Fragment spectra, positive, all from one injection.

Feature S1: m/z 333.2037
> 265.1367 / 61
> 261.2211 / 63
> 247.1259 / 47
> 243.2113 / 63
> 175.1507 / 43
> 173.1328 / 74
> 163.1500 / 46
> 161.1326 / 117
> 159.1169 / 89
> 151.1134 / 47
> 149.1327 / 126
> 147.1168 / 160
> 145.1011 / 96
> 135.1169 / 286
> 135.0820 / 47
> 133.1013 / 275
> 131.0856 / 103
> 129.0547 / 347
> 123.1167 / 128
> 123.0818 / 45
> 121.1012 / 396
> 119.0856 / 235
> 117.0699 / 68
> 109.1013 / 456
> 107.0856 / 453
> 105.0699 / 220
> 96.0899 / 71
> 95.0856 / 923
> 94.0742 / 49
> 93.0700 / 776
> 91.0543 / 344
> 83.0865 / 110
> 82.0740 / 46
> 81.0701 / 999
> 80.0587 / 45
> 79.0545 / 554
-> Low-mass fragments fit 161.1326 C12H17+, 149.1327 C11H17+, 147.1168 C11H15+, 135.1169 C10H15+, 133.1013 C10H13+, 131.0856 C10H11+, 123.1167 C9H15+, 119.0856 C9H11+, 117.0699 C9H9+, 109.1013 C8H13+, 107.0856 C8H11+, 105.0699 C8H9+, 95.0856 C7H11+, 93.0700 C7H9+, 91.0543 C7H7+, 83.0865 C6H11+, 81.0701 C6H9+, 79.0545 C6H7+. Commonly read as 91.0543 (benzyl or tropylium), though other structures fit. Ranked ion formulas (unconfirmed): C18H30NaO4+ 0.19; C15H29N2O6+ 0.13. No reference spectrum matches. Observed at 4.8 min.

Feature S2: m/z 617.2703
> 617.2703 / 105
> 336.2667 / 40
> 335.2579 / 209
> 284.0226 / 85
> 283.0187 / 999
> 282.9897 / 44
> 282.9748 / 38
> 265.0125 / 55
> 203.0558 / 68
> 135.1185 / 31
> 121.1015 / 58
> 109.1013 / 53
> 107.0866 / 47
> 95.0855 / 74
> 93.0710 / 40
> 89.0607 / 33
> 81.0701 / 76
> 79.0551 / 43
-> A weak lead: LPI 18:3, C27H47O12P, [M+Na]+. Observed at 4.7 min.
Peak formulas, by exact mass: m/z 617.2703 precursor | m/z 283.0187 C6H13NaO9P+ | m/z 203.0558 C8H11O6+ | m/z 109.1013 C8H13+ | m/z 107.0866 C8H11+ | m/z 95.0855 C7H11+ | m/z 81.0701 C6H9+ | m/z 79.0551 C6H7+

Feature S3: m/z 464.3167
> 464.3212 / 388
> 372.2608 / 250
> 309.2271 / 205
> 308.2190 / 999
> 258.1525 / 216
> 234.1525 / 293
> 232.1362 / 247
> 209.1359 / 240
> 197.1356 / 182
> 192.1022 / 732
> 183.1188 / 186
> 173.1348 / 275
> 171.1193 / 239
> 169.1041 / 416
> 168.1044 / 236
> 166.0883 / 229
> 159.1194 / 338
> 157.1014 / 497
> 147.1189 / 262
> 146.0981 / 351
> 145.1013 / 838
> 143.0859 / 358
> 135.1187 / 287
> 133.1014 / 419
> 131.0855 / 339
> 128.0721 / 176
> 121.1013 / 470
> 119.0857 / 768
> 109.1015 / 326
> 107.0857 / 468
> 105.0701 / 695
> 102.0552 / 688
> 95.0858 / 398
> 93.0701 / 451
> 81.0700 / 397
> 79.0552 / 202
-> Low-mass fragments fit 157.1014 C12H13+, 145.1013 C11H13+, 143.0859 C11H11+, 133.1014 C10H13+, 131.0855 C10H11+, 119.0857 C9H11+, 109.1015 C8H13+, 107.0857 C8H11+, 105.0701 C8H9+, 102.0552 C4H8NO2+, 95.0858 C7H11+, 93.0701 C7H9+, 81.0700 C6H9+, 79.0552 C6H7+. No confident formula. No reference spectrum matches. Observed at 4.7 min.

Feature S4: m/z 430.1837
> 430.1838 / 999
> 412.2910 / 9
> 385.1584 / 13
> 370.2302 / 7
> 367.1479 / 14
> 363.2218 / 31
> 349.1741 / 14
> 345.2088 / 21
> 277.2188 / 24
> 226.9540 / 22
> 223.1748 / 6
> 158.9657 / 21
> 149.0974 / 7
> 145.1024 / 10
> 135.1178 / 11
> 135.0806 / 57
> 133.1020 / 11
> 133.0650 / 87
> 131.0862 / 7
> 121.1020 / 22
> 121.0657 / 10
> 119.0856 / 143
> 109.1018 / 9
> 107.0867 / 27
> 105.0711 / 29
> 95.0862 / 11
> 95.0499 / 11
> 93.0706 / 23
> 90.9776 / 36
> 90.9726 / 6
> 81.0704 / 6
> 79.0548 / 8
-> Tentative composition C21H29NNaO7+. Another ion of the same compound would help confirm this. Observed at 4.7 min.
Peak formulas, by exact mass: m/z 430.1838 precursor | m/z 135.1178 C10H15+ | m/z 135.0806 C9H11O+ | m/z 133.1020 C10H13+ | m/z 133.0650 C9H9O+ | m/z 131.0862 C10H11+ | m/z 121.0657 C8H9O+ | m/z 119.0856 C9H11+ | m/z 109.1018 C8H13+ | m/z 95.0862 C7H11+ | m/z 95.0499 C6H7O+ | m/z 93.0706 C7H9+ | m/z 81.0704 C6H9+ | m/z 79.0548 C6H7+

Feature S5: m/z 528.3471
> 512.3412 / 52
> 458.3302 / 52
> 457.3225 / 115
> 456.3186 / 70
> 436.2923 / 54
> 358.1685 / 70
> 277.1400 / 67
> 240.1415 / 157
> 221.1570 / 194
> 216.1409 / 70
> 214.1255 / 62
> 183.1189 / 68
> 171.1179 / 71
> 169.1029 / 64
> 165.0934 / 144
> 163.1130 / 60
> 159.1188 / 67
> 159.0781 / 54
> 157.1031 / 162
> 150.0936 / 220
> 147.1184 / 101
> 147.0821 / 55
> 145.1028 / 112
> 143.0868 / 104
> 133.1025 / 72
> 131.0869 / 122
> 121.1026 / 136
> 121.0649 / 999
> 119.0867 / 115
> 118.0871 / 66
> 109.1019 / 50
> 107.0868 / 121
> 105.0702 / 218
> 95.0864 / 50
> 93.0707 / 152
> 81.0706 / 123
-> Low-mass fragments fit 171.1179 C13H15+, 118.0871 C5H12NO2+, 109.1019 C8H13+, 105.0702 C8H9+, 95.0864 C7H11+, 93.0707 C7H9+, 81.0706 C6H9+. No confident formula. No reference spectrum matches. Observed at 4.8 min.

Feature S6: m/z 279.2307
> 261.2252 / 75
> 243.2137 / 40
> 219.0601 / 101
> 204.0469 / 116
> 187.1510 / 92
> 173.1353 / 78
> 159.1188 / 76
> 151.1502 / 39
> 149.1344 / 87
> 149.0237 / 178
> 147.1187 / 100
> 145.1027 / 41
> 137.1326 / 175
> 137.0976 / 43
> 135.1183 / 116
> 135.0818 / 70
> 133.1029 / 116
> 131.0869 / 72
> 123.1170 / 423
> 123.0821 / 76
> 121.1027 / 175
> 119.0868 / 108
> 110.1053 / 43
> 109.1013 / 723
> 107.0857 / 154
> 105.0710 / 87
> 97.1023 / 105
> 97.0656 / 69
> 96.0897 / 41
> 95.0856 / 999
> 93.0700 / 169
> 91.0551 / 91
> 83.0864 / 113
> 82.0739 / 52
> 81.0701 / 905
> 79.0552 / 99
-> Low-mass fragments fit 137.1326 C10H17+, 123.1170 C9H15+, 109.1013 C8H13+, 107.0857 C8H11+, 97.0656 C6H9O+, 95.0856 C7H11+, 93.0700 C7H9+, 83.0864 C6H11+, 81.0701 C6H9+, 79.0552 C6H7+. Ranked ion formulas (unconfirmed): C18H31O2+ 0.16. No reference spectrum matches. Observed at 4.8 min.

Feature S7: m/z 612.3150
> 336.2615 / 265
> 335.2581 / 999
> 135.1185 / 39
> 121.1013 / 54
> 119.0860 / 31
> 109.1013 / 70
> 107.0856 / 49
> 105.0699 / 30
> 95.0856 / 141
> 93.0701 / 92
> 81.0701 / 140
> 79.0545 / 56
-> A weak lead: LPI 18:3, C27H47O12P, [M+NH4]+. Observed at 4.7 min.
Peak formulas, by exact mass: m/z 335.2581 C21H35O3+ | m/z 109.1013 C8H13+ | m/z 107.0856 C8H11+ | m/z 95.0856 C7H11+ | m/z 93.0701 C7H9+ | m/z 81.0701 C6H9+ | m/z 79.0545 C6H7+

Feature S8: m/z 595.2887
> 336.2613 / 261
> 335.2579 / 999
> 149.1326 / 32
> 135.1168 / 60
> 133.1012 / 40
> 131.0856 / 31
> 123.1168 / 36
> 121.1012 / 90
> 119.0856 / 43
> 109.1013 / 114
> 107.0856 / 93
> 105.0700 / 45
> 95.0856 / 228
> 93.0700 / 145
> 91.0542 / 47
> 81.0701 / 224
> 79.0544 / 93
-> Probably LPI 18:3, C27H47O12P, as [M+H]+. Observed at 4.7 min.
Peak formulas, by exact mass: m/z 335.2579 C21H35O3+ | m/z 135.1168 C10H15+ | m/z 133.1012 C10H13+ | m/z 119.0856 C9H11+ | m/z 109.1013 C8H13+ | m/z 107.0856 C8H11+ | m/z 105.0700 C8H9+ | m/z 95.0856 C7H11+ | m/z 93.0700 C7H9+ | m/z 91.0542 C7H7+ | m/z 81.0701 C6H9+ | m/z 79.0544 C6H7+

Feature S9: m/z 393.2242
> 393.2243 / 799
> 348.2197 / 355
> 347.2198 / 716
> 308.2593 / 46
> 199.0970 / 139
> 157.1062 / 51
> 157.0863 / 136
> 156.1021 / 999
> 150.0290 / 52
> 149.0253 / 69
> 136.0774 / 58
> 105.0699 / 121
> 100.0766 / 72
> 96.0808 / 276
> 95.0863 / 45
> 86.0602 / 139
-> Tentative composition C20H34NaO6+. Observed at 4.7 min.

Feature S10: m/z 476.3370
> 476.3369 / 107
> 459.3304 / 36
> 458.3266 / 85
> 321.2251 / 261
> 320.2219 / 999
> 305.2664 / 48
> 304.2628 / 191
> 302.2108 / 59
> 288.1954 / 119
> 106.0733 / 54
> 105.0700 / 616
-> Tentative composition C28H46NO5+. This scan alone may not settle the call. Observed at 4.7 min.
Peak formulas, by exact mass: m/z 476.3369 precursor | m/z 458.3266 C28H44NO4+ loss of H2O | m/z 320.2219 C19H30NO3+ | m/z 304.2628 C20H34NO+ | m/z 302.2108 C19H28NO2+ | m/z 288.1954 C18H26NO2+ | m/z 105.0700 C8H9+

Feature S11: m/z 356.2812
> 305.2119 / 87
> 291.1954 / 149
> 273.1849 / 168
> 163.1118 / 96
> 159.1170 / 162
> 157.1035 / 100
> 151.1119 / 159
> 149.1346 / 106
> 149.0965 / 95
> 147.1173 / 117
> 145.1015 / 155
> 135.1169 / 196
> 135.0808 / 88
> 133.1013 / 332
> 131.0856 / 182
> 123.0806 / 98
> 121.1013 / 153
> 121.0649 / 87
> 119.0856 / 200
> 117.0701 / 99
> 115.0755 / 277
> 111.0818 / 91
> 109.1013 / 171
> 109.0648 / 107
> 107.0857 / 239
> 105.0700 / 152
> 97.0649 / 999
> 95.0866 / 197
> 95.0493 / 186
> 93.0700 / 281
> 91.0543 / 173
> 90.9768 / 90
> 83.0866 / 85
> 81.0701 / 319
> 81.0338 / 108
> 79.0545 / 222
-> Tentative composition C20H38NO4+. Observed at 4.7 min.
Peak formulas, by exact mass: m/z 163.1118 C11H15O+ | m/z 159.1170 C12H15+ | m/z 151.1119 C10H15O+ | m/z 149.0965 C10H13O+ | m/z 147.1173 C11H15+ | m/z 145.1015 C11H13+ | m/z 135.1169 C10H15+ | m/z 135.0808 C9H11O+ | m/z 133.1013 C10H13+ | m/z 131.0856 C10H11+ | m/z 123.0806 C8H11O+ | m/z 121.0649 C8H9O+ | m/z 119.0856 C9H11+ | m/z 117.0701 C9H9+ | m/z 115.0755 C6H11O2+ | m/z 109.1013 C8H13+ | m/z 109.0648 C7H9O+ | m/z 107.0857 C8H11+ | m/z 105.0700 C8H9+ | m/z 97.0649 C6H9O+ | m/z 95.0866 C7H11+ | m/z 95.0493 C6H7O+ | m/z 93.0700 C7H9+ | m/z 91.0543 C7H7+ | m/z 83.0866 C6H11+ | m/z 81.0701 C6H9+ | m/z 81.0338 C5H5O+ | m/z 79.0545 C6H7+

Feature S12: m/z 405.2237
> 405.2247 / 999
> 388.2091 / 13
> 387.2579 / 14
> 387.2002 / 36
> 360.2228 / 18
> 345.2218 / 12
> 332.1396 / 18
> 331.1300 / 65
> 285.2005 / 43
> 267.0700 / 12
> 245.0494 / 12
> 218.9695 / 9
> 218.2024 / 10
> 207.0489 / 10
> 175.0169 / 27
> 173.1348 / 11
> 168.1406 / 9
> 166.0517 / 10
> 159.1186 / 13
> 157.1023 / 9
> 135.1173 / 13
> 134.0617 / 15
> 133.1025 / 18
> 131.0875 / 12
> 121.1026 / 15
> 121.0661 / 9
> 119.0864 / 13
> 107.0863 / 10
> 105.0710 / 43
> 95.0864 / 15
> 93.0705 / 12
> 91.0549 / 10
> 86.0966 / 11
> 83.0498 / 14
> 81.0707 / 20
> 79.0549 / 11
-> Low-mass fragments fit 157.1023 C12H13+, 135.1173 C10H15+, 119.0864 C9H11+, 107.0863 C8H11+, 95.0864 C7H11+, 93.0705 C7H9+, 91.0549 C7H7+, 86.0966 C5H12N+, 83.0498 C5H7O+, 81.0707 C6H9+, 79.0549 C6H7+. Commonly read as 86.0966 (leucine or isoleucine immonium), though other structures fit. No confident formula. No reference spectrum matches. Observed at 4.7 min.

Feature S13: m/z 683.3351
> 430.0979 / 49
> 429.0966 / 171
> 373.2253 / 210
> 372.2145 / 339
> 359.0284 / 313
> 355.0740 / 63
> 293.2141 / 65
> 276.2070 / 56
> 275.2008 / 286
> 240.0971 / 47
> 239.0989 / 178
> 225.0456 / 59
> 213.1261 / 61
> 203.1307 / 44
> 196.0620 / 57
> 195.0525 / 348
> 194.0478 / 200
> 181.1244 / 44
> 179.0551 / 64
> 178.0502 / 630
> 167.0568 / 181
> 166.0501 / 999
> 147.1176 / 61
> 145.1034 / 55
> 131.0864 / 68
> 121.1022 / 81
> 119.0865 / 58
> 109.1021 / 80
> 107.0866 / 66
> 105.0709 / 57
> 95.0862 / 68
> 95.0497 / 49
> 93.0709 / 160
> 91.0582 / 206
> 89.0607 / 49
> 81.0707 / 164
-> Low-mass fragments fit 147.1176 C11H15+, 131.0864 C10H11+, 119.0865 C9H11+, 109.1021 C8H13+, 107.0866 C8H11+, 105.0709 C8H9+, 95.0862 C7H11+, 93.0709 C7H9+, 81.0707 C6H9+. No confident formula. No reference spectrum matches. Observed at 4.8 min.

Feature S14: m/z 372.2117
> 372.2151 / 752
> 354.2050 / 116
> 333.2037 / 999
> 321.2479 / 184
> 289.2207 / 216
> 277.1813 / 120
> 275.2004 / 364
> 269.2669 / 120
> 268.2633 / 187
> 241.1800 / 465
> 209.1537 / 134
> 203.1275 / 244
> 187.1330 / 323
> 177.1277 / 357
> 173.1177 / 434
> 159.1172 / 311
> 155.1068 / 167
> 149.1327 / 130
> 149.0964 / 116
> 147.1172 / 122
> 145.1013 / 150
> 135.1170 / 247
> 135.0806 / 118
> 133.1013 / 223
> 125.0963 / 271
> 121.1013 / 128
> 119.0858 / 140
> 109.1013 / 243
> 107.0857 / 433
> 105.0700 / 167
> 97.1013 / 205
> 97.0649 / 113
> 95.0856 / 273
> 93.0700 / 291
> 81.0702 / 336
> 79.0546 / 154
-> Low-mass fragments fit 173.1177 C9H17O3+, 159.1172 C12H15+, 149.1327 C11H17+, 149.0964 C10H13O+, 147.1172 C11H15+, 145.1013 C11H13+, 135.1170 C10H15+, 133.1013 C10H13+, 119.0858 C9H11+, 109.1013 C8H13+, 107.0857 C8H11+, 105.0700 C8H9+, 97.1013 C7H13+, 95.0856 C7H11+, 93.0700 C7H9+, 81.0702 C6H9+, 79.0546 C6H7+. Ranked ion formulas (unconfirmed): C17H30N3O6+ 0.46. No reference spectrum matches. Observed at 4.8 min.

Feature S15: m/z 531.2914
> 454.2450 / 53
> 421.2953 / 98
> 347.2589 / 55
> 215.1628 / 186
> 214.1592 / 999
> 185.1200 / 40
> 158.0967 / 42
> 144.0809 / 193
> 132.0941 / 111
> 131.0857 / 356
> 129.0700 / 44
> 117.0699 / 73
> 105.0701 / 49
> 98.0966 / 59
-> Low-mass fragments fit 144.0809 C10H10N+, 131.0857 C10H11+, 117.0699 C9H9+, 98.0966 C6H12N+. No confident formula. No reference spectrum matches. Observed at 4.7 min.

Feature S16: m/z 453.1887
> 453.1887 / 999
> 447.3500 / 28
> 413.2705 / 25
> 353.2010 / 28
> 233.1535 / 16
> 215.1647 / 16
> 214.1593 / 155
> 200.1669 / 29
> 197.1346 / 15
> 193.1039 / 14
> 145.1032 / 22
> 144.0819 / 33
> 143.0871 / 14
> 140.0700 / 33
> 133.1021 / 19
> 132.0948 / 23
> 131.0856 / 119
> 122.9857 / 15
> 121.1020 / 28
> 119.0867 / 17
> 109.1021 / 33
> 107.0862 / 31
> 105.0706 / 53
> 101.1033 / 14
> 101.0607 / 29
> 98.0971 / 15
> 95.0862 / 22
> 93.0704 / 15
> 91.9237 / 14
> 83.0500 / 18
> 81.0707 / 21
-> Ion C24H30NaO7+, likely [M+Na]+ of C24H30O7; structure open. Another ion of the same compound would help confirm this. Observed at 4.8 min.
Peak formulas, by exact mass: m/z 453.1887 precursor | m/z 233.1535 C15H21O2+ | m/z 133.1021 C10H13+ | m/z 131.0856 C10H11+ | m/z 119.0867 C9H11+ | m/z 109.1021 C8H13+ | m/z 107.0862 C8H11+ | m/z 105.0706 C8H9+ | m/z 101.0607 C5H9O2+ | m/z 95.0862 C7H11+ | m/z 93.0704 C7H9+ | m/z 83.0500 C5H7O+ | m/z 81.0707 C6H9+

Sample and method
Organism or sample type: Zea mays
Acquired on: Q-Exactive
Preparation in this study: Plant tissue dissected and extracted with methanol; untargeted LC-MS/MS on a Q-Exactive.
Treatment: untreated control
Extract: methanol
Material: corn plant tissue
Data set: Corn-Bacillus Interaction V
